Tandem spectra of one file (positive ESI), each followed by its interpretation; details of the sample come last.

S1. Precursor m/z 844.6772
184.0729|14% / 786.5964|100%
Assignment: Likely formula C48H94NO8P ([M+H]+, ion C48H95NO8P+). Likely class: Glycerophospholipids. Retention time: 422 s.
Peak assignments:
- 184.0729 C5H15NO4P+
- 786.5964 C44H85NO8P+ (loss of C4H10)

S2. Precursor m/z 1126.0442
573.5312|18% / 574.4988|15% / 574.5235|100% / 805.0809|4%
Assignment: Composition C70H138N2NaO6+; not identified further. This ion alone may not settle the call. Some main peaks are unassigned, so the spectrum may be mixed. Retention time: 430 s.

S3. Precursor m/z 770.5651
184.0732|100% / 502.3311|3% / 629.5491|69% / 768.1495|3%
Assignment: Tentative composition C43H81NO8P+. Likely class: Glycerophospholipids. Retention time: 433 s.
Peak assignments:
- 184.0732 C5H15NO4P+
- 629.5491 C41H73O4+ (loss of C2H8NO4P)

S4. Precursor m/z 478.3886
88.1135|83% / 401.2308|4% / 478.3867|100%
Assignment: Tentative composition C29H52NO4+. A better scan would help confirm this. Retention time: 449 s.

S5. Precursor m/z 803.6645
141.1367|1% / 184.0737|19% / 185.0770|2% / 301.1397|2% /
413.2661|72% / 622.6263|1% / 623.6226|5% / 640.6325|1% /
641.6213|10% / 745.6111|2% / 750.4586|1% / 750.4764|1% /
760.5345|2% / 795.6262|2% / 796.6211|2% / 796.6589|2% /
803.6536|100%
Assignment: A weak lead: SM 40:1;O3, C45H91N2O7P, [M+H]+. Retention time: 454 s.
Peak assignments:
- 184.0737 C5H15NO4P+

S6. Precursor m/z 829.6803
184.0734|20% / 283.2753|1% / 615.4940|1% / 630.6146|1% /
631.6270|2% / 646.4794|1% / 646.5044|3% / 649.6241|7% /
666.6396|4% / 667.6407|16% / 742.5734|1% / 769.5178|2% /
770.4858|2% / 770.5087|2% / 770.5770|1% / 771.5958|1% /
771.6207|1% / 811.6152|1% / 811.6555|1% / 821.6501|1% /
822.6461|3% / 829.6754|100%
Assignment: A weak lead: SM 42:2;O3, C47H93N2O7P, [M+H]+. Retention time: 455 s.
Peak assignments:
- 184.0734 C5H15NO4P+
- 646.4794 C35H69NO7P+ (loss of C12H25N)
- 649.6241 C41H81N2O3+ (loss of C6H13O4P)
- 666.6396 C42H84NO4+ (loss of C5H10NO3P)
- 667.6407 C46H83O2+ (loss of CH11N2O5P)
- 742.5734 C42H81NO7P+ (loss of C5H13N)
- 829.6754 C47H94N2O7P+ precursor

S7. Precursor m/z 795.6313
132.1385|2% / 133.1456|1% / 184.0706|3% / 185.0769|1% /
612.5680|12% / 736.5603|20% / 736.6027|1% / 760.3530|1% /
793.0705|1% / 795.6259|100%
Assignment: Neutral losses: C3H9N to 736.5603. Low-mass fragments fit 132.1385 C7H18NO+. Retention time: 458 s.

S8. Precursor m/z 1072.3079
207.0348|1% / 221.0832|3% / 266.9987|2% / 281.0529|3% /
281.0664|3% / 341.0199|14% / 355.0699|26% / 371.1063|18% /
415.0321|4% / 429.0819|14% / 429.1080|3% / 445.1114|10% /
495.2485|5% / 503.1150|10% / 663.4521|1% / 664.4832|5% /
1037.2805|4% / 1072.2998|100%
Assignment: Likely siloxane background ion. Retention time: 460 s.

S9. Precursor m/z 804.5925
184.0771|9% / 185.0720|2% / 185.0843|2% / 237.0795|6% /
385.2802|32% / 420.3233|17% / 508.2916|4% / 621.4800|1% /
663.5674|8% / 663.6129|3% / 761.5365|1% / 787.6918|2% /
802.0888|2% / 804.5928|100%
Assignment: Composition C47H83NO7P+; not identified further. Retention time: 464 s.

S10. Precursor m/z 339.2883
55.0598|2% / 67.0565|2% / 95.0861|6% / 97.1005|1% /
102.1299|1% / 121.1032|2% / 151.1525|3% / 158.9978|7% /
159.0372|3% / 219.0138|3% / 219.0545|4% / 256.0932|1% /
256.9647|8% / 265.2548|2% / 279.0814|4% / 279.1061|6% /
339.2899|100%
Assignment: Low-mass fragments fit 97.1005 C7H13+, 95.0861 C7H11+. Retention time: 484 s.

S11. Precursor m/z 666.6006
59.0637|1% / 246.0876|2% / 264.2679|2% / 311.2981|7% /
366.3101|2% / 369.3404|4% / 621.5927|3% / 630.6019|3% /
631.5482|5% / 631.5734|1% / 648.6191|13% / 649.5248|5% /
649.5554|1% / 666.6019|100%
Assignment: Tentative composition C41H80NO5+. Retention time: 485 s.

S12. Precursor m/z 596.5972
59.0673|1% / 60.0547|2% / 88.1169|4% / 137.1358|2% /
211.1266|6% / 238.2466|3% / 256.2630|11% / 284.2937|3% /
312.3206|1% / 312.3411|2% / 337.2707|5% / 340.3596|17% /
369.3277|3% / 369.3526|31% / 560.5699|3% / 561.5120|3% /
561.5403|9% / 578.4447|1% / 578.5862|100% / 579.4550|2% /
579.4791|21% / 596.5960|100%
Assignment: Neutral losses: H2O to 578.5862. Candidate ion formulas, none certain: C38H78NO3+ 0.92. The first would be C38H77NO3 as [M+H]+. If C38H78NO3+: peaks explained: 578.5862 C38H76NO2+, 340.3596 C22H46NO+, 256.2630 C16H34NO+. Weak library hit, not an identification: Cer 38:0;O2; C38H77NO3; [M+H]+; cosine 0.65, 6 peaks. Retention time: 490 s.

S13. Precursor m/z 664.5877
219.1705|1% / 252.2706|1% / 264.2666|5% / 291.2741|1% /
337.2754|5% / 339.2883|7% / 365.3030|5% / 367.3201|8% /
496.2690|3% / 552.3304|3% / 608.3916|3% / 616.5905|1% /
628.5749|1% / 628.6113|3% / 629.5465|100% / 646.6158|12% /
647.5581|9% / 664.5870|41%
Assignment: Composition C41H78NO5+; not identified further. A better scan would help confirm this. Retention time: 490 s.

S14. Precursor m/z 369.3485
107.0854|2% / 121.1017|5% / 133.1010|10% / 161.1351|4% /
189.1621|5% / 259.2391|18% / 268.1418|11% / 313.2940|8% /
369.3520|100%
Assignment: Tentative composition C27H45+. May be an in-source fragment. Retention time: 492 s.

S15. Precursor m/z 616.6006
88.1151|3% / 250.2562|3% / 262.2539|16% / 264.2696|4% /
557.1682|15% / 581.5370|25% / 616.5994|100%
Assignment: Tentative composition C41H78NO2+. Retention time: 495 s.

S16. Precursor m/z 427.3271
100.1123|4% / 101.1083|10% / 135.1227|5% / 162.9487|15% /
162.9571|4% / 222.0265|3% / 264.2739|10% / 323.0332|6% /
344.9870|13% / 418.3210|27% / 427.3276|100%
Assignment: Low-mass fragments fit 101.1083 C5H13N2+, 100.1123 C6H14N+. Retention time: 502 s.

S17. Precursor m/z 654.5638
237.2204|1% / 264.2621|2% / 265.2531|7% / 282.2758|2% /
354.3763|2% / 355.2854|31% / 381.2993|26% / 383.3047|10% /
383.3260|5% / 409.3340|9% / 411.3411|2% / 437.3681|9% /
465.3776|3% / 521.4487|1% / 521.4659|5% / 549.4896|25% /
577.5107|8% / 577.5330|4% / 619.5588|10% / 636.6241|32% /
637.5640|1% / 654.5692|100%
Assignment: Tentative composition C39H76NO6+. A better scan would help confirm this. Retention time: 503 s.
Peak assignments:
- 237.2204 C16H29O+
- 265.2531 C18H33O+
- 355.2854 C21H39O4+
- 381.2993 C23H41O4+
- 409.3340 C25H45O4+
- 549.4896 C35H65O4+ (loss of C4H11NO2)
- 654.5692 C39H76NO6+ precursor

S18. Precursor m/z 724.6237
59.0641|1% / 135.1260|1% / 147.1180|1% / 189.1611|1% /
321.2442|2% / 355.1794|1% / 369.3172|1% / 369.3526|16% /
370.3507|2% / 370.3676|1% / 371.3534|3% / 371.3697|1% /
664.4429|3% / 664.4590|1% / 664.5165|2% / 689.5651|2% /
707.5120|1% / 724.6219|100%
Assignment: Tentative composition C47H82NO4+. Retention time: 526 s.
Peak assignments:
- 321.2442 C20H33O3+
- 369.3172 C26H41O+
- 369.3526 C27H45+
- 370.3676 C23H48NO2+
- 371.3534 C23H47O3+
- 724.6219 C47H82NO4+ precursor

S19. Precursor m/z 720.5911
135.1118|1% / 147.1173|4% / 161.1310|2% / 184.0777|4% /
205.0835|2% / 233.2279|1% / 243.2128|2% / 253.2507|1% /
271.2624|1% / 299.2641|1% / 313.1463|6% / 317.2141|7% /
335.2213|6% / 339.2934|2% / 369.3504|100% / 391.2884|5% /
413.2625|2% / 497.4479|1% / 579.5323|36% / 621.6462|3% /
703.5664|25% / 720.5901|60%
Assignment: [M+NH4]+ of C47H74O4; best candidate, uncertain: CCCCCC(O)C=CC1C(=O)C=CC1CC=CCCCC(=O)OC1CCC2(C)C(=CCC3C2CCC2(C)C(C(C)CCCC(C)C)CCC32)C1. Likely class: Steroids and steroid derivatives. Retention time: 529 s.
Possible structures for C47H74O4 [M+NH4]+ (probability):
- CCCCCC(O)C=CC1C(=O)C=CC1CC=CCCCC(=O)OC1CCC2(C)C(=CCC3C2CCC2(C)C(C(C)CCCC(C)C)CCC32)C1, p=60%
- other, p=40%
Peak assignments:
- 335.2213 C20H31O4+
- 369.3504 C27H45+
- 579.5323 C37H71O4+ (loss of C10H7N)
- 703.5664 C47H75O4+ (loss of NH3)
- 720.5901 C47H78NO4+ precursor

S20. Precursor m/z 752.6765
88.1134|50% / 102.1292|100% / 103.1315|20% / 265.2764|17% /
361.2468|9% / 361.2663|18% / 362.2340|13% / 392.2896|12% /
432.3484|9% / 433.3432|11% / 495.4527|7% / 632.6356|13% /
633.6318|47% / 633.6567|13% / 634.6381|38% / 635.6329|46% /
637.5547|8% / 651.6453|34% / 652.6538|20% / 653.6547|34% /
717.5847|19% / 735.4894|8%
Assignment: Tentative composition C46H90NO6+. A better scan would help confirm this. Retention time: 531 s.

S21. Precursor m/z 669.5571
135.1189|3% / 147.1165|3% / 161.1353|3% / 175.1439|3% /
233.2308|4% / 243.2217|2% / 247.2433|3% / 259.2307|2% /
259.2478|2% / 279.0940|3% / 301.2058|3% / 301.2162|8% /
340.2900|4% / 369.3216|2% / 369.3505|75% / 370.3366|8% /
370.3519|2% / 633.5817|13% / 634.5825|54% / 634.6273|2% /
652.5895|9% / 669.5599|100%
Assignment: Tentative composition C47H73O2+. A better scan would help confirm this. Retention time: 533 s.

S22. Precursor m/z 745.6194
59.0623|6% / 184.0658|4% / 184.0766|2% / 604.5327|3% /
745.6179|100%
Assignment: Tentative composition C42H86N2O6P+. Retention time: 536 s.
Peak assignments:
- 184.0766 C12H10NO+
- 745.6179 C42H86N2O6P+ precursor

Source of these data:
Run type: pooled QC
Method: QTOF positive mode
Data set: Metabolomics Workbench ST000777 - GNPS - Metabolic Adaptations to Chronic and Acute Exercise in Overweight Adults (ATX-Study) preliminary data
Tags: Metabolomics Workbench, ST000777, MS analysis
Repository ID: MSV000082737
